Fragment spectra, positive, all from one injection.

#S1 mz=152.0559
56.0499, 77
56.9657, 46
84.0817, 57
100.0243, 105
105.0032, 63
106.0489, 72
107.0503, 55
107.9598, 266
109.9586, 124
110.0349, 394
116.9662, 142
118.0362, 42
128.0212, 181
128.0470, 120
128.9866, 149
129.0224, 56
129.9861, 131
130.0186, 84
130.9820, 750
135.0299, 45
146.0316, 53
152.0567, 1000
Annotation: Ion formula C5H6N5O+; adduct and structure open. Much of the strong signal is not assigned to this ion. Eluted at 0.8 min.

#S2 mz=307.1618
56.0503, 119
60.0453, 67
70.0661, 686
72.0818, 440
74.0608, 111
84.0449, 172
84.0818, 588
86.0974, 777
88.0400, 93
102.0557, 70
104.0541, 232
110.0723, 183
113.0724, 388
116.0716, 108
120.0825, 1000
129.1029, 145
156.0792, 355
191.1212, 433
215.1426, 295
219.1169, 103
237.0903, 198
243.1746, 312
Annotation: Ion formula C14H24N2NaO4+; adduct and structure open. Another ion of the same compound would help confirm this. Eluted at 1.2 min.

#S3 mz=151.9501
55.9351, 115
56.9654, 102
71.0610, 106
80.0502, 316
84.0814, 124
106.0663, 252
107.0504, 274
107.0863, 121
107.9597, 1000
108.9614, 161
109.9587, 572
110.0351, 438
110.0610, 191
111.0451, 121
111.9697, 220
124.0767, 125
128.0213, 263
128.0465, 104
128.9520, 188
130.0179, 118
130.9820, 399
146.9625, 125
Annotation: Reads as inorganic or metal-containing ion. A better scan would help confirm this. Confidence 0.78. Eluted at 1.4 min.

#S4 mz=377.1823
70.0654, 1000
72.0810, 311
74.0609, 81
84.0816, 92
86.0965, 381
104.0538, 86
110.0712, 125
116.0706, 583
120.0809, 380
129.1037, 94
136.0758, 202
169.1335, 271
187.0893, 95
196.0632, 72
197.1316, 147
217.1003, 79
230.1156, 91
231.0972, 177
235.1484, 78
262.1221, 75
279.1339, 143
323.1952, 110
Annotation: Formula candidates: C18H25N4O5+, score 0.19. Fragments with one fitting formula: 120.0809 C8H10N+, 116.0706 C5H10NO2+, 86.0965 C5H12N+, 84.0816 C5H10N+, 74.0609 C3H8NO+, 72.0810 C4H10N+, 70.0654 C4H8N+. Commonly read as 120.0809 (phenylalanine immonium), 86.0965 (leucine or isoleucine immonium), 70.0654 (proline immonium), though other structures fit. Eluted at 1.7 min.

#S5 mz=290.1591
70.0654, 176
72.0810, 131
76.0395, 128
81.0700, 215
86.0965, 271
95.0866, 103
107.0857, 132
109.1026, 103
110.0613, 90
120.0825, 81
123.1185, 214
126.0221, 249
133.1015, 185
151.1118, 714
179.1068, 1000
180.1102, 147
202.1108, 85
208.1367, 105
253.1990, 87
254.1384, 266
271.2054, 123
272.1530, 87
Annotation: Formula candidates: C13H24NO6+, score 0.20. Precursor loses 2 H2O to 254.1384. Fragments with one fitting formula: 133.1015 C10H13+, 107.0857 C8H11+, 86.0965 C5H12N+, 81.0700 C6H9+, 76.0395 C2H6NO2+, 72.0810 C4H10N+, 70.0654 C4H8N+. Commonly read as 86.0965 (leucine or isoleucine immonium), 70.0654 (proline immonium), though other structures fit. Eluted at 2.4 min.

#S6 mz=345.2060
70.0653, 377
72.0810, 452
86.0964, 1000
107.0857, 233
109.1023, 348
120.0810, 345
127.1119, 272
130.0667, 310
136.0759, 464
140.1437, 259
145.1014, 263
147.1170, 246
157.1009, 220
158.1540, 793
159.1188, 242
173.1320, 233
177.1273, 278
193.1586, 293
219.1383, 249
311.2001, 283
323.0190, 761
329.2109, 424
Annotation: Fragments with one fitting formula: 173.1320 C13H17+, 157.1009 C12H13+, 147.1170 C11H15+, 145.1014 C11H13+, 140.1437 C9H18N+, 136.0759 C8H10NO+, 120.0810 C8H10N+, 107.0857 C8H11+, 86.0964 C5H12N+, 72.0810 C4H10N+, 70.0653 C4H8N+. Commonly read as 136.0759 (tyrosine immonium), 120.0810 (phenylalanine immonium), 86.0964 (leucine or isoleucine immonium), though other structures fit. Eluted at 2.8 min.

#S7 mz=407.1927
70.0654, 930 = C4H8N+
72.0809, 134 = C4H10N+
81.0705, 47 = C6H9+
84.0815, 66 = C5H10N+
86.0964, 536 = C5H12N+
107.0500, 63 = C7H7O+
116.0716, 78 = C5H10NO2+
120.0810, 230 = C8H10N+
126.0221, 145
136.0759, 152 = C8H10NO+
146.0602, 76 = C9H8NO+
159.0934, 53
177.1045, 62
188.0707, 149 = C11H10NO2+
202.0842, 470 = C10H13NNaO2+
203.0896, 59
205.1003, 65 = C16H13+
229.1549, 142
295.1426, 50
325.1514, 250 = C17H22N2NaO3+ loss of C5H6O
326.1596, 89
407.1950, 1000 = C22H28N2NaO4+ precursor
Annotation: Tentative composition C22H28N2NaO4+. Another ion of the same compound would help confirm this. Confidence 0.75. Eluted at 2.8 min.

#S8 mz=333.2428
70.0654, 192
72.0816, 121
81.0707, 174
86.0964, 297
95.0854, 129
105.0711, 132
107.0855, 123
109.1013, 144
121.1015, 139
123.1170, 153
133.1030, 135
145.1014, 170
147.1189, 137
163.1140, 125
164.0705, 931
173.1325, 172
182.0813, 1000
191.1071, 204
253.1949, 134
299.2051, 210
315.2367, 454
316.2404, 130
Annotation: Fragments with one fitting formula: 173.1325 C13H17+, 145.1014 C11H13+, 123.1170 C9H15+, 121.1015 C9H13+, 109.1013 C8H13+, 107.0855 C8H11+, 95.0854 C7H11+, 86.0964 C5H12N+, 81.0707 C6H9+, 72.0816 C4H10N+, 70.0654 C4H8N+. Commonly read as 86.0964 (leucine or isoleucine immonium), 70.0654 (proline immonium), though other structures fit. Eluted at 2.9 min.

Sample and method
Organism: Mus musculus
Acquired on: Q-Exactive
Preparation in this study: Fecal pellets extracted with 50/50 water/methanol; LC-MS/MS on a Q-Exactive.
Setting: On counter
Cage: 12
Material: feces
Genotype: LDLR knockout
Extract: 50/50 water/methanol
Dose: 4 weeks
Latitude and longitude as deposited: 32.84 N, 117.26 W
Medium: high-fat diet
Time: collection 8
Treatment: room air control
Study: Mouse Fecal Metabolites
